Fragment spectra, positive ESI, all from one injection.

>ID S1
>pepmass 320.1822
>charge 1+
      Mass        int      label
   60.0449       0.09  C2H6NO+
   70.0655       0.05   C4H8N+
   72.0811       0.05  C4H10N+
   74.0603       0.08  C3H8NO+
   86.0966       0.74  C5H12N+
   87.0554       0.08 C3H7N2O+
   87.0999       0.05
  102.0552       0.03
  120.0659       0.11 C4H10NO3+
  128.1074       0.08 C7H14NO+
  130.0867       0.07 C6H12NO2+
  138.0555       0.07 C7H8NO2+
  171.0767       0.08 C7H11N2O3+
  173.1289       1.00 C8H17N2O2+
  174.1322       0.09
  175.1081       0.05 C7H15N2O3+
  187.1447       0.06 C9H19N2O2+
  189.0875       0.07 C7H13N2O4+
  201.1241       0.23 C9H17N2O3+
  203.1034       0.05 C8H15N2O4+
  207.0980       0.08 C7H15N2O5+
  284.1606       0.03
Annotation: Likely formula C13H25N3O6 ([M+H]+, ion C13H26N3O6+). Class: Polypeptides. It comes off at 30 s.
Candidates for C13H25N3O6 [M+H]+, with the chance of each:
- Ser-Ile-Thr, CCC(C)C(NC(=O)C(N)CO)C(=O)NC(C(=O)O)C(C)O (0.30)
- Ser-Leu-Thr, CC(C)CC(NC(=O)C(N)CO)C(=O)NC(C(=O)O)C(C)O (0.07)
- not listed (0.63)

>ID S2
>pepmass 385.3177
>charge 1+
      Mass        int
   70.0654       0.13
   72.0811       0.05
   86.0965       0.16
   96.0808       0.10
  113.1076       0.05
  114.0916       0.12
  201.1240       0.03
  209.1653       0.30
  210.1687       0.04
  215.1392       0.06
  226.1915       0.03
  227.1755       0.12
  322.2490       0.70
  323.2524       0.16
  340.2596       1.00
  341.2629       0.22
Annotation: Mass differences fit C2H7N to 340.2596. By mass alone: 114.0916 C6H12NO+, 113.1076 C6H13N2+, 96.0808 C6H10N+, 86.0965 C5H12N+, 72.0811 C4H10N+, 70.0654 C4H8N+. Often a marker: 86.0965 (leucine or isoleucine immonium); isomers are possible. Formula candidates: C20H41N4O3+ (score 0.36, explains 82%). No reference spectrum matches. It comes off at 120 s.

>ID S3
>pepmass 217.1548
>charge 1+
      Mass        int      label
   69.0702       0.12    C5H9+
   70.0654       0.19   C4H8N+
   72.0811       0.57  C4H10N+
   74.0603       0.05  C3H8NO+
   81.0701       0.11    C6H9+
   84.0809       0.13  C5H10N+
   86.0966       1.00  C5H12N+
   93.0700       0.11    C7H9+
  110.0715       0.15
  116.0708       0.11 C5H10NO2+
  120.0812       0.10 C8H10N+ (loss of C2H11NO3)
  128.9511       0.06
  146.1180       1.00 C7H16NO2+ (loss of C3H5NO)
  146.9617       0.10
  147.1213       0.05
  154.9419       0.18
  157.1338       0.06 C8H17N2O+ (loss of C2H4O2)
  172.9526       0.45
  176.9724       0.52
  177.9674       0.05
  190.9635       0.13
  194.9833       0.16
Annotation: Likely formula C10H20N2O3 ([M+H]+, ion C10H21N2O3+). Class: Carboxylic acids and derivatives. It comes off at 112 s.

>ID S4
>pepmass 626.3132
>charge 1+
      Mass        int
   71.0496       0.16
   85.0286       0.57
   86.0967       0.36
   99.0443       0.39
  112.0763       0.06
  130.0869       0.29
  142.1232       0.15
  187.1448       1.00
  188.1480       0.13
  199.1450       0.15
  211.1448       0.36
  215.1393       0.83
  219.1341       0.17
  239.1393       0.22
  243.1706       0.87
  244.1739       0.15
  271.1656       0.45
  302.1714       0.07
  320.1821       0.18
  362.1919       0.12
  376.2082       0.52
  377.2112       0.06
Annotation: By mass alone: 142.1232 C8H16NO+, 130.0869 C6H12NO2+, 112.0763 C6H10NO+, 99.0443 C5H7O2+, 86.0967 C5H12N+, 85.0286 C4H5O2+, 71.0496 C4H7O+. Often a marker: 86.0967 (leucine or isoleucine immonium); isomers are possible. Formula candidates: C26H48N3O14+ (score 0.10, explains 93%). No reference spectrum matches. It comes off at 60 s.

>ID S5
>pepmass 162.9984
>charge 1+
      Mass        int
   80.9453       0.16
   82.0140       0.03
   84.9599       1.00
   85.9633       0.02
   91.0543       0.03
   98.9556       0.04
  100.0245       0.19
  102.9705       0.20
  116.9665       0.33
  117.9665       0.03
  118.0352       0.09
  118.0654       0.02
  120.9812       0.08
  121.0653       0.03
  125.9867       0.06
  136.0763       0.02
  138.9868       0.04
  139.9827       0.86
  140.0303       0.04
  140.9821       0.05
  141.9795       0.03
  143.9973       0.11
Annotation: Likely inorganic or metal-containing ion. It comes off at 81 s.

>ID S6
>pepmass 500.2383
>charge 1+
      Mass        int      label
   70.0655       0.49   C4H8N+
   72.0811       1.00  C4H10N+
   74.0604       0.09  C3H8NO+
   84.0446       0.10  C4H6NO+
   84.0810       0.08  C5H10N+
   86.0966       0.49  C5H12N+
  110.0716       0.29  C5H8N3+
  116.0710       0.57 C5H10NO2+
  126.0555       0.08 C6H8NO2+
  129.1028       0.12 C6H13N2O+
  137.0603       0.11  C8H9O2+
  166.0980       0.09 C8H12N3O+
  185.0562       0.12 C7H9N2O4+
  192.0661       0.09 C10H10NO3+
  220.0609       0.10 C11H10NO4+
  239.1143       0.20 C10H15N4O3+
  240.0983       0.07 C10H14N3O4+
  268.0932       0.40 C11H14N3O5+
  286.1038       0.21 C11H16N3O6+
  339.1665       0.08
  367.1613       0.14 C16H23N4O6+
  368.1279       0.09
Annotation: Best ion formula, uncertain: C21H34N5O9+. It comes off at 103 s.

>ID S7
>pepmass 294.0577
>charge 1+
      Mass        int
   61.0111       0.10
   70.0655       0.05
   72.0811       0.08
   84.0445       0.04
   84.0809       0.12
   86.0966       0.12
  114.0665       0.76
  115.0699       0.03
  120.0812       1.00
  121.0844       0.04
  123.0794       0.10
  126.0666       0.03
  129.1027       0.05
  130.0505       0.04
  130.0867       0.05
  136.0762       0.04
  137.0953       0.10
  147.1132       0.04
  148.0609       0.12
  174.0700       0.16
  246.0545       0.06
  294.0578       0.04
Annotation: Formula candidates: C9H16N3O4S2+ (score 0.50, explains 97%). If right, neutral C9H15N3O4S2, [M+H]+. If C9H16N3O4S2+: fragments: 246.0545 C8H12N3O4S+, 174.0700 C6H12N3OS+, 148.0609 C5H10NO4+, 136.0762 C8H10NO+, 130.0867 C6H12NO2+, 129.1027 C6H13N2O+, 120.0812 C8H10N+, 114.0665 C4H8N3O+, 86.0966 C5H12N+, 84.0809 C5H10N+, 72.0811 C4H10N+, 70.0655 C4H8N+, 61.0111 C2H5S+. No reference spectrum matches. It comes off at 38 s.

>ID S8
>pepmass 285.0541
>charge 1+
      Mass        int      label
   70.0655       0.12   C4H8N+
   72.0811       0.10
   84.0809       0.04
   86.0966       0.15
  105.0338       0.06   C7H5O+
  110.0717       0.03
  116.0710       0.09 C5H10NO2+
  120.0448       0.03
  143.1185       0.04
  144.0812       0.03
  146.0606       0.27  C9H8NO+
  147.0641       0.03
  151.0506       0.11 C7H7N2O2+
  159.0920       0.04 C10H11N2+ tryptophan immonium
  162.0551       0.15 C9H8NO2+
  169.0433       0.03
  173.0926       0.06
  188.0713       1.00 C11H10NO2+ (loss of H3NO3S)
  189.0746       0.13
  197.0388       0.02
  205.0978       0.16 C11H13N2O2+ (loss of SO3)
  240.0982       0.30
Annotation: [M+H]+ of C11H12N2O5S, probably 3-(1H-indol-3-yl)-2-(sulfoamino)propanoic acid, O=C(O)C(Cc1c[nH]c2ccccc12)NS(=O)(=O)O. It comes off at 49 s.
Candidates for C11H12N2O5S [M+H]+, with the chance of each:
- 3-(1H-indol-3-yl)-2-(sulfoamino)propanoic acid, O=C(O)C(Cc1c[nH]c2ccccc12)NS(=O)(=O)O (0.72)
- not listed (0.28)

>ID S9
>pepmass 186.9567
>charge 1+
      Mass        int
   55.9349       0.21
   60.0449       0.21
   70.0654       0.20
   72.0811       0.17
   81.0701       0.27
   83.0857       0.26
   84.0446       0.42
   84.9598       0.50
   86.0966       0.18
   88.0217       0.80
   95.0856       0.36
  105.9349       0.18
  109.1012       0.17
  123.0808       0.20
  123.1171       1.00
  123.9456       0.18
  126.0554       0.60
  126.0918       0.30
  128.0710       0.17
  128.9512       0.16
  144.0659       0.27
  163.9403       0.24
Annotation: No confident formula. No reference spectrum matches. It comes off at 122 s.

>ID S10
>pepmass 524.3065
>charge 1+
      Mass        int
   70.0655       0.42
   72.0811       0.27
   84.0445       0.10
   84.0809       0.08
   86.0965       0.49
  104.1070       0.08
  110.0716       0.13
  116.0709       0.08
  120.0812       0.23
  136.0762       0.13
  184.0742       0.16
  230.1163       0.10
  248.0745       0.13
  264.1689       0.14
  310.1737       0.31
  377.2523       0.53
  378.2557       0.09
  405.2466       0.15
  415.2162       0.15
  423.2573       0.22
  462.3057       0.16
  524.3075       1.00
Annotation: By mass alone: 136.0762 C8H10NO+, 120.0812 C8H10N+, 116.0709 C5H10NO2+, 110.0716 C5H8N3+, 104.1070 C5H14NO+, 86.0965 C5H12N+, 84.0809 C5H10N+, 84.0445 C4H6NO+, 72.0811 C4H10N+, 70.0655 C4H8N+. Often a marker: 136.0762 (tyrosine immonium), 120.0812 (phenylalanine immonium), 110.0716 (histidine immonium); isomers are possible. No confident formula. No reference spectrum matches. It comes off at 136 s.

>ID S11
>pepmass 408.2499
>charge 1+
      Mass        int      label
   69.0703       0.03
   70.0654       0.13   C4H8N+
   72.0811       0.22  C4H10N+
   74.0603       0.04
   84.0809       0.06  C5H10N+
   86.0966       1.00  C5H12N+
   87.0999       0.05
  110.0715       0.06  C5H8N3+
  116.0709       0.03
  120.0811       0.12  C8H10N+
  126.0224       0.04
  129.1026       0.06 C6H13N2O+
  130.0869       0.03
  136.0762       0.06 C8H10NO+
  147.1129       0.03
  185.1653       0.07 C10H21N2O+
  199.1813       0.19 C11H23N2O+
  227.1755       0.08 C12H23N2O2+
  295.1649       0.03
  296.1585       0.03
  310.1738       0.04
  355.2637       0.03
Annotation: Tentatively Leu-Ile-Tyr, CCC(C)C(NC(=O)C(N)CC(C)C)C(=O)NC(Cc1ccc(O)cc1)C(=O)O or a related isomer (C21H33N3O5, [M+H]+). Class: Polypeptides. It comes off at 134 s.
Candidates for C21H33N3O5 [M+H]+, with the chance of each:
- Leu-Ile-Tyr, CCC(C)C(NC(=O)C(N)CC(C)C)C(=O)NC(Cc1ccc(O)cc1)C(=O)O (0.05)
- Leu-Leu-Tyr, CC(C)CC(N)C(=O)NC(CC(C)C)C(=O)NC(Cc1ccc(O)cc1)C(=O)O (0.05)
- Ile-Ile-Tyr, CCC(C)C(N)C(=O)NC(C(=O)NC(Cc1ccc(O)cc1)C(=O)O)C(C)CC (0.03)
- Ile-Leu-Tyr, CCC(C)C(N)C(=O)NC(CC(C)C)C(=O)NC(Cc1ccc(O)cc1)C(=O)O (0.03)
- not listed (0.84)

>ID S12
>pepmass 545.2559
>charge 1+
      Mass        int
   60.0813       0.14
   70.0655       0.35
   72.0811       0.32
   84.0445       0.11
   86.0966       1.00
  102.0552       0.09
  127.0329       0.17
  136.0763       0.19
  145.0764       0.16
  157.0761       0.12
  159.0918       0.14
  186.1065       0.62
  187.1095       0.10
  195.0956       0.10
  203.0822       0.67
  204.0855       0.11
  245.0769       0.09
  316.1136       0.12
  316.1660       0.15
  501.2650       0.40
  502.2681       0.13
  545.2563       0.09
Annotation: By mass alone: 159.0918 C10H11N2+, 157.0761 C10H9N2+, 145.0764 C9H9N2+, 136.0763 C8H10NO+, 102.0552 C4H8NO2+, 86.0966 C5H12N+, 84.0445 C4H6NO+, 72.0811 C4H10N+, 70.0655 C4H8N+, 60.0813 C3H10N+. Often a marker: 136.0763 (tyrosine immonium), 86.0966 (leucine or isoleucine immonium), 70.0655 (proline immonium); isomers are possible. No confident formula. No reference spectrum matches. It comes off at 124 s.

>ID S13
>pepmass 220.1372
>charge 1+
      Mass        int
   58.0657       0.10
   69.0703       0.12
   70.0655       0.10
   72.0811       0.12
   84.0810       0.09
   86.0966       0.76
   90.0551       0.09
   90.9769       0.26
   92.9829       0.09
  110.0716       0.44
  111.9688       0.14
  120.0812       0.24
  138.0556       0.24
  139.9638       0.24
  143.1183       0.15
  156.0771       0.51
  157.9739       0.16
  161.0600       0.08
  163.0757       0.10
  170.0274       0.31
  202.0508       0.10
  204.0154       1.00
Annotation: By mass alone: 143.1183 C7H15N2O+, 90.0551 C3H8NO2+, 86.0966 C5H12N+, 84.0810 C5H10N+, 72.0811 C4H10N+, 70.0655 C4H8N+, 69.0703 C5H9+, 58.0657 C3H8N+. Often a marker: 86.0966 (leucine or isoleucine immonium); isomers are possible. No confident formula. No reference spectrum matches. It comes off at 95 s.

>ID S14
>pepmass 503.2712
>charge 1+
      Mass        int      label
   70.0655       0.17   C4H8N+
   72.0811       0.13  C4H10N+
   84.0445       0.13  C4H6NO+
   84.0809       0.33  C5H10N+
   86.0965       1.00  C5H12N+
   87.0999       0.05
   89.0597       0.07  C4H9O2+
  102.0551       0.14 C4H8NO2+
  120.0812       0.06  C8H10N+
  129.1026       0.22 C6H13N2O+
  132.1023       0.23 C6H14NO2+
  133.0862       0.05 C6H13O3+
  136.0763       0.07 C8H10NO+
  173.1286       0.06 C8H17N2O2+
  187.1446       0.05 C9H19N2O2+
  197.1292       0.24 C10H17N2O2+
  201.1242       0.04 C9H17N2O3+
  215.1392       0.35 C10H19N2O3+
  243.1341       0.84 C11H19N2O4+
  244.1388       0.07
  261.1445       0.09 C11H21N2O5+
  372.1772       0.07 C16H26N3O7+
Annotation: Tentatively CC(C)CC(N)C(=O)NC(CCC(=O)O)C(=O)NC(CCC(=O)O)C(=O)NC(CC(C)C)C(=O)O or a related isomer (C22H38N4O9, [M+H]+). Class: Polypeptides. It comes off at 132 s.
Candidates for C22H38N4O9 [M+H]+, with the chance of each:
- CC(C)CC(N)C(=O)NC(CCC(=O)O)C(=O)NC(CCC(=O)O)C(=O)NC(CC(C)C)C(=O)O (0.34)
- not listed (0.66)

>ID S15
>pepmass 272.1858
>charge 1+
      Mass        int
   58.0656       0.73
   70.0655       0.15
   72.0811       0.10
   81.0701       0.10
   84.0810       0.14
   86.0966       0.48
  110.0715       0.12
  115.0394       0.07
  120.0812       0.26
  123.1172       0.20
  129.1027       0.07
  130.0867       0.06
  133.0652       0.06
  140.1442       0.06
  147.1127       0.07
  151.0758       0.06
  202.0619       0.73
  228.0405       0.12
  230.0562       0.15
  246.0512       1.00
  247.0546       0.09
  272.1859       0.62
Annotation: Likely formula C14H25NO4 ([M+H]+, ion C14H26NO4+). It comes off at 115 s.

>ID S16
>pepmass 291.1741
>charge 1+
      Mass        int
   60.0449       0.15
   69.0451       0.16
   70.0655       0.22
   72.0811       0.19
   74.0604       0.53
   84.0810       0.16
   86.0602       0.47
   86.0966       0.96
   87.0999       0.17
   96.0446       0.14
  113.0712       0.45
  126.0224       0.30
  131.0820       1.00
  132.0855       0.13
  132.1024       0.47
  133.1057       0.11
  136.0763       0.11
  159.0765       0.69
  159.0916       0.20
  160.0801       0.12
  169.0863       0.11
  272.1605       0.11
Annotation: Formula candidates: C13H27N2O3S+ (score 0.89, explains 87%). If right, neutral C13H26N2O3S, [M+H]+. If C13H27N2O3S+: assigned ions: 169.0863 C9H13O3+, 159.0916 C10H11N2+, 159.0765 C6H11N2O3+, 136.0763 C8H10NO+, 132.1024 C6H14NO2+, 131.0820 C5H11N2O2+, 126.0224 C2H8NO3S+, 113.0712 C5H9N2O+, 96.0446 C5H6NO+, 86.0966 C5H12N+, 86.0602 C4H8NO+, 84.0810 C5H10N+, 74.0604 C3H8NO+, 72.0811 C4H10N+, 70.0655 C4H8N+, 69.0451 C3H5N2+, 60.0449 C2H6NO+. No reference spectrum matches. It comes off at 48 s.

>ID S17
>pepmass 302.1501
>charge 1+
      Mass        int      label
   69.0703       0.06    C5H9+
   70.0655       0.17   C4H8N+
   72.0811       0.04  C4H10N+
   86.0966       1.00  C5H12N+
   87.0999       0.05
  114.0553       0.11 C5H8NO2+
  116.0709       0.15 C5H10NO2+
  120.0812       0.05  C8H10N+
  130.0656       0.06   C9H8N+
  132.0813       0.11  C9H10N+
  132.1024       0.09 C6H14NO2+
  143.1184       0.28 C7H15N2O+
  144.0812       0.10 C10H10N+
  144.1024       0.07 C7H14NO2+
  159.0919       0.51 C10H11N2+
  160.0953       0.06
  161.0599       0.05 C10H9O2+
  170.0603       0.14 C11H8NO+
  171.1131       0.14 C8H15N2O2+
  189.1240       0.09
  285.1236       0.23 C16H17N2O3+ (loss of NH3)
  286.1272       0.07
Annotation: Likely trp-pro, NC(Cc1c[nH]c2ccccc12)C(=O)N1CCCC1C(=O)O or a close isomer (C16H19N3O3, [M+H]+). Class: Carboxylic acids and derivatives. It comes off at 129 s.
Candidates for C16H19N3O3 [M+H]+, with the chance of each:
- trp-pro, NC(Cc1c[nH]c2ccccc12)C(=O)N1CCCC1C(=O)O (0.79)
- not listed (0.21)

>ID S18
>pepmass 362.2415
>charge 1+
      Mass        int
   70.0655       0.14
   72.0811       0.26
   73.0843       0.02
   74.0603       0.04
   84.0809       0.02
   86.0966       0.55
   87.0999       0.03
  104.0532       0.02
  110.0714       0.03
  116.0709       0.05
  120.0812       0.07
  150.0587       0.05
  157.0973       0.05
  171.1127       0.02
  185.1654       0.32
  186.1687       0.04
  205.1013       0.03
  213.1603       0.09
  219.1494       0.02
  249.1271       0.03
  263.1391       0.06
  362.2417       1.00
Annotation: By mass alone: 157.0973 C7H13N2O2+, 120.0812 C8H10N+, 116.0709 C5H10NO2+, 110.0714 C5H8N3+, 86.0966 C5H12N+, 74.0603 C3H8NO+, 72.0811 C4H10N+, 70.0655 C4H8N+. Often a marker: 86.0966 (leucine or isoleucine immonium), 70.0655 (proline immonium); isomers are possible. No confident formula. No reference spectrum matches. It comes off at 120 s.

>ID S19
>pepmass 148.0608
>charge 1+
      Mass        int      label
   56.0500       0.21 C3H6N+ (loss of C2H4O4)
   59.0496       0.17 C3H7O+ (loss of C2H3NO3)
   61.0111       0.08
   73.0651       0.47 C4H9O+ (loss of CHNO3)
   84.0446       1.00 C4H6NO+ (loss of CH2O2 + H2O)
   84.0810       0.72
   86.0259       0.16
   88.0395       0.09 C3H6NO2+ (loss of C2H4O2)
   88.9527       0.08
   97.0078       0.18
  102.0551       0.42 C4H8NO2+ (loss of CH2O2)
  104.0530       0.18
  107.9507       0.08
  120.0239       0.10
  122.0195       0.11
  123.9650       0.08
  125.9614       0.09
  130.0086       0.11
  130.0503       0.28 C5H8NO3+ (loss of H2O)
  130.0868       0.31
  130.9671       0.09
  133.0323       0.16
Annotation: Likely glutamic acid, NC(CCC(=O)O)C(=O)O or a close isomer (C5H9NO4, [M+H]+). Class: Carboxylic acids and derivatives. It comes off at 111 s.
Candidates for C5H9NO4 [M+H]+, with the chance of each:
- glutamic acid, NC(CCC(=O)O)C(=O)O (0.45)
- not listed (0.55)

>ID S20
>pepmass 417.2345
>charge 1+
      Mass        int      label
   70.0655       0.50   C4H8N+
   72.0812       0.44  C4H10N+
   84.0810       0.25  C5H10N+
   86.0966       1.00  C5H12N+
  110.0716       0.27  C5H8N3+
  128.1074       0.29 C7H14NO+
  129.1028       0.26 C6H13N2O+
  130.0869       0.16 C6H12NO2+
  147.1132       0.22 C6H15N2O2+
  185.1656       0.21 C10H21N2O+
  187.0721       0.13 C7H11N2O4+
  187.1446       0.25 C9H19N2O2+
  189.0874       0.16 C7H13N2O4+
  203.1400       0.19 C9H19N2O3+
  204.0983       0.14 C7H14N3O4+
  215.1394       0.18 C10H19N2O3+
  217.0819       0.16 C8H13N2O5+
  245.1133       0.14 C10H17N2O5+
  262.1400       0.35 C10H20N3O5+
  269.1617       0.14 C12H21N4O3+
  270.0877       0.22
  417.2349       0.17 precursor
Annotation: Best ion formula, uncertain: C18H33N4O7+. It comes off at 56 s.

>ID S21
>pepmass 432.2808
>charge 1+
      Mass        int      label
   70.0655       0.07
   72.0811       0.05
   74.0603       0.02
   84.0809       0.02
   86.0966       0.20
   87.0442       0.06  C4H7O2+
   89.0598       1.00  C4H9O2+
   90.0631       0.06
  110.0716       0.03
  116.0709       0.04
  120.0811       0.06
  130.0868       0.02
  131.0707       0.02
  133.0864       0.65 C6H13O3+
  134.0897       0.04
  136.0763       0.02
  173.1287       0.03
  177.1125       0.18 C8H17O4+
  221.1385       0.03
  415.2542       0.12 C18H39O10+ (loss of NH3)
  416.2585       0.02
Annotation: [M+NH4]+ of C18H38O10, probably Nonaethylene glycol, OCCOCCOCCOCCOCCOCCOCCOCCOCCO. Class: Organooxygen compounds. It comes off at 127 s.
Candidates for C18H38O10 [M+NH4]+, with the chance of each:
- Nonaethylene glycol, OCCOCCOCCOCCOCCOCCOCCOCCOCCO (0.83)
- not listed (0.17)

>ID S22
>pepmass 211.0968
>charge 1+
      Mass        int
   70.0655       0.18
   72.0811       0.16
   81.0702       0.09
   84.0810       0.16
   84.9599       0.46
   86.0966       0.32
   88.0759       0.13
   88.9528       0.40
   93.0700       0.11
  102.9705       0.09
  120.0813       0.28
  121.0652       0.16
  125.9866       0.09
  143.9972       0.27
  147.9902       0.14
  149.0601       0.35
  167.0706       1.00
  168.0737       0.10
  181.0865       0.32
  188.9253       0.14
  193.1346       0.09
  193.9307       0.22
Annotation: Mass differences fit CH2O to 181.0865. By mass alone: 121.0652 C8H9O+, 120.0813 C8H10N+, 93.0700 C7H9+, 88.0759 C4H10NO+, 81.0702 C6H9+, 72.0811 C4H10N+, 70.0655 C4H8N+. Often a marker: 120.0813 (phenylalanine immonium), 70.0655 (proline immonium); isomers are possible. No confident formula. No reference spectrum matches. It comes off at 53 s.

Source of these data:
Source: Mus musculus
Mass spectrometer: Q Exactive
Sample: material: feces
Title: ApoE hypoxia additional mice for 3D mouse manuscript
Tags: bile acids, murine
